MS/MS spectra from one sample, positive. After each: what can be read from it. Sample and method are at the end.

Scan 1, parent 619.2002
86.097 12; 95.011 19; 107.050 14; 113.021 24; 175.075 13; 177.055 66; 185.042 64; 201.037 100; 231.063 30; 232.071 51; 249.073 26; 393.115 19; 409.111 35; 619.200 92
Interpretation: By mass alone: 107.050 C7H7O+, 86.097 C5H12N+. It comes off at 2.2 min.

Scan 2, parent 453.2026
86.097 32 [C5H12N+]; 87.044 6 [C4H7O2+]; 89.060 6; 201.055 100 [C12H9O3+]; 209.082 6 [C11H13O4+]; 256.061 79 [C14H10NO4+]; 265.086 10 [C17H13O3+]; 291.065 12 [C18H11O4+]; 297.112 7 [C18H17O4+]; 312.123 8 [C18H18NO4+]; 323.091 49 [C19H15O5+]; 329.149 11 [C18H21N2O4+]; 436.176 6 [C25H26NO6+]; 453.203 63 [C25H29N2O6+ precursor]
Interpretation: Ion C25H29N2O6+, likely [M+H]+ of C25H28N2O6; structure open. It comes off at 2.3 min.

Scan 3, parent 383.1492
137.060 11 [C8H9O2+]; 203.086 7 [C16H11+]; 231.081 17 [C17H11O+]; 248.083 13 [C17H12O2+•]; 259.076 7; 263.107 34 [C18H15O2+]; 276.078 14 [C18H12O3+•]; 291.101 100 [C19H15O3+]; 292.107 16; 293.082 8 [C18H13O4+]; 305.117 7 [C20H17O3+]; 308.104 14 [C19H16O4+•]; 323.128 77 [C20H19O4+]; 324.132 9
Interpretation: Ion C22H23O6+, likely [M+H]+ of C22H22O6; structure open. It comes off at 2.6 min.
Chance of each structure: COc1cc(-c2c(C)c(COC(C)=O)cc3cc(OC)c(O)cc23)ccc1O as [M+H]+ (in silico) 7%; COc1cc(C2Oc3c(OC)cc(C=CCO)cc3C2COC(C)=O)ccc1O as [M+H-H2O]+ (in silico) 3%; other 90%

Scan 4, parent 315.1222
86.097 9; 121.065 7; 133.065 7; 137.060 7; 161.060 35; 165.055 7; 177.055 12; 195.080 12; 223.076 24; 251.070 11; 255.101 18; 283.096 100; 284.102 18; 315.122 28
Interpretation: Precursor loses CH4O to 283.096, C2H4O2 to 255.101. Ranked ion formulas (unconfirmed): C18H19O5+ (86% of fragment height). The first would be C18H18O5 as [M+H]+. If C18H19O5+: fragments: 283.096 C17H15O4+, 255.101 C16H15O3+, 251.070 C16H11O3+, 223.076 C15H11O2+, 195.080 C14H11O+, 177.055 C10H9O3+, 165.055 C9H9O3+, 161.060 C10H9O2+, 137.060 C8H9O2+, 133.065 C9H9O+, 121.065 C8H9O+. It comes off at 2.6 min.

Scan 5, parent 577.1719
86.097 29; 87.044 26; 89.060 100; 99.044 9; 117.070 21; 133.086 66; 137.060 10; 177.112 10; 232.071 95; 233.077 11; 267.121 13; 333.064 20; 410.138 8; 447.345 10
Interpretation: By mass alone: 117.070 C9H9+, 89.060 C4H9O2+, 87.044 C4H7O2+, 86.097 C5H12N+. It comes off at 2.6 min.

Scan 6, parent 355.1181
59.050 29 [C3H7O+]; 81.070 29 [C6H9+]; 89.060 81 [C4H9O2+]; 95.086 25 [C7H11+]; 123.081 30 [C8H11O+]; 133.086 32; 136.062 76; 137.059 58 [C8H9O2+]; 201.055 38 [C12H9O3+]; 265.086 30 [C17H13O3+]; 291.065 26 [C18H11O4+]; 323.091 100 [C19H15O5+]; 325.108 33 [C19H17O5+]; 355.119 31 [C20H19O6+ precursor]
Interpretation: Ion C20H19O6+, likely [M+H]+ of C20H18O6; structure open. It comes off at 2.6 min.

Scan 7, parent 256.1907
62.061 100 [C2H8NO+]; 67.055 18 [C5H7+]; 70.066 17 [C4H8N+]; 79.055 12 [C6H7+]; 81.070 32 [C6H9+]; 93.070 20 [C7H9+]; 95.086 14 [C7H11+]; 99.044 31 [C5H7O2+]; 102.092 18 [C5H12NO+]; 107.086 11 [C8H11+]; 109.102 12 [C8H13+]; 123.117 14 [C9H15+]; 167.086 44; 238.180 93 [C14H24NO2+]
Interpretation: Tentatively the lipid NAE 12:2;O (C14H25NO3, [M+H]+). It comes off at 2.7 min.

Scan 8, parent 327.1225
55.018 21 [C3H3O+]; 107.049 59 [C7H7O+]; 131.049 47 [C9H7O+]; 223.094 39; 227.089 93; 231.081 31 [C17H11O+]; 247.075 23 [C17H11O2+]; 259.076 37 [C18H11O2+]; 260.082 19 [C18H12O2+•]; 277.085 20 [C18H13O3+]; 279.101 20 [C18H15O3+]; 291.101 100 [C19H15O3+]; 297.112 31 [C18H17O4+]; 309.111 39 [C19H17O4+]
Interpretation: [M+H]+ of C19H18O5; a weak lead is COc1cc(C=CC=O)cc2c1OC(c1ccc(O)cc1)C2CO or something close to it. It comes off at 2.8 min.
Chance of each structure for C19H18O5 [M+H]+: COc1cc(C=CC=O)cc2c1OC(c1ccc(O)cc1)C2CO 32%; COc1cc(C2Oc3ccc(C=CC=O)cc3C2CO)ccc1O 4%; other 64%

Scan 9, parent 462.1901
107.049 30 [C7H7O+]; 121.065 43 [C8H9O+]; 131.050 14 [C9H7O+]; 133.065 38 [C9H9O+]; 137.060 12 [C8H9O2+]; 201.055 24 [C12H9O3+]; 257.059 17; 265.086 13 [C17H13O3+]; 277.086 14 [C18H13O3+]; 289.085 23 [C19H13O3+]; 295.096 100 [C18H15O4+]; 307.096 43 [C19H15O4+]; 432.180 28 [C26H26NO5+]; 462.190 15 [C27H28NO6+ precursor]
Interpretation: Ion C27H28NO6+, likely [M+H]+ of C27H27NO6; structure open. Likely class: 2-arylbenzofuran flavonoids. It comes off at 2.9 min.
Chance of each structure for C27H27NO6 [M+H]+: COc1cc(C=CC(=O)NCCc2ccc(O)cc2)cc2c1OC(c1ccc(O)cc1)C2CO (in silico) 15%; other 85%

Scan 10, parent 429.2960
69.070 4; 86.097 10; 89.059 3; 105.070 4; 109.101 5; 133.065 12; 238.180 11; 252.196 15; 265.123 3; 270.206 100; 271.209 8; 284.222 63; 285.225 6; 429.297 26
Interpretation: By mass alone: 86.097 C5H12N+. Ranked ion formulas (unconfirmed): C22H41N2O6+ (85% of fragment height). It comes off at 2.9 min.

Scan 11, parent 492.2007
95.086 27 [C7H11+]; 121.065 50 [C8H9O+]; 137.060 75 [C8H9O2+]; 149.060 28 [C9H9O2+]; 161.061 29 [C10H9O2+]; 201.055 64 [C12H9O3+]; 209.081 56 [C11H13O4+]; 305.080 40 [C19H13O4+]; 307.098 36 [C19H15O4+]; 323.090 40 [C19H15O5+]; 325.107 100 [C19H17O5+]; 337.107 54 [C20H17O5+]; 351.089 28 [C20H15O6+]; 355.119 32 [C20H19O6+]
Interpretation: Best ion formula, uncertain: C28H30NO7+. It comes off at 2.9 min.
Chance of each structure for C28H29NO7 [M+H]+: COc1cc(C2Oc3c(OC)cc(C=CC(=O)NCCc4ccc(O)cc4)cc3C2CO)ccc1O 14%; other 86%

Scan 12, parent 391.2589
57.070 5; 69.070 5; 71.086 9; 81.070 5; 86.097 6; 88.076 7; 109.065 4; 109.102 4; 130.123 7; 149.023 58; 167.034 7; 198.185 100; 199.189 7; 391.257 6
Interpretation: By mass alone: 88.076 C4H10NO+, 86.097 C5H12N+, 81.070 C6H9+, 71.086 C5H11+. Ranked ion formulas (unconfirmed): C22H35N2O4+ (95% of fragment height). It comes off at 3.0 min.

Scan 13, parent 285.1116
81.070 8 [C6H9+]; 95.086 7 [C7H11+]; 107.086 12 [C8H11+]; 111.044 9 [C6H7O2+]; 137.060 65 [C8H9O2+]; 161.060 13 [C10H9O2+]; 203.144 7; 221.060 18 [C15H9O2+]; 225.091 21 [C15H13O2+]; 249.149 23; 253.086 100 [C16H13O3+]; 254.091 10; 267.159 33; 285.112 31 [C17H17O4+ precursor]
Interpretation: Best ion formula, uncertain: C17H17O4+. It comes off at 3.0 min.
Chance of each structure: guaiacyl chalcone, COc1cc(C=CC(O)c2ccc(O)c(OC)c2)ccc1O as [M+H-H2O]+ 16%; COc1cc(C=C=Cc2ccc(O)c(OC)c2)ccc1O as [M+H]+ 3%; other 81%

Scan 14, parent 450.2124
87.044 23 [C4H7O2+]; 119.049 45 [C8H7O+]; 133.065 18 [C9H9O+]; 137.060 36 [C8H9O2+]; 147.044 15 [C9H7O2+]; 151.076 44 [C9H11O2+]; 161.060 61 [C10H9O2+]; 163.075 19 [C10H11O2+]; 179.070 27 [C10H11O3+]; 193.086 78 [C11H13O3+]; 217.086 54 [C13H13O3+]; 291.101 23; 309.112 100; 341.139 52 [C20H21O5+]
Interpretation: Ion C23H32NO8+, likely [M+NH4]+ of C23H28O8; structure open. It comes off at 3.1 min.

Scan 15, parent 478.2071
103.054 7 [C8H7+]; 105.070 6 [C8H9+]; 131.049 100 [C9H7O+]; 132.053 4; 133.065 12 [C9H9O+]; 137.060 6 [C8H9O2+]; 147.044 8 [C9H7O2+]; 161.060 50 [C10H9O2+]; 163.076 41 [C10H11O2+]; 179.070 29 [C10H11O3+]; 199.076 9 [C13H11O2+]; 291.101 20; 323.128 8; 351.124 15 [C21H19O5+]
Interpretation: Tentatively COc1cc(C(O)C(COC(C)=O)Oc2ccc(C=CCOC(C)=O)cc2OC)ccc1O (C24H28O9, [M+NH4]+). It comes off at 3.3 min.
Chance of each structure for C24H28O9 [M+NH4]+: COc1cc(C(O)C(COC(C)=O)Oc2ccc(C=CCOC(C)=O)cc2OC)ccc1O 53%; COc1cc(C(O)C(COC(C)=O)Oc2ccc(C=CCOC(C)=O)cc2)cc(OC)c1O 3%; other 44%

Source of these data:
Source given for the study: environmental samples
MS platform: Q Exactive
Preparation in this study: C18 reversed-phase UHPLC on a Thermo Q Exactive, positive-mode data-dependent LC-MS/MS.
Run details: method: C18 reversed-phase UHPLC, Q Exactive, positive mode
Dataset: EMP 500 Metabolomics
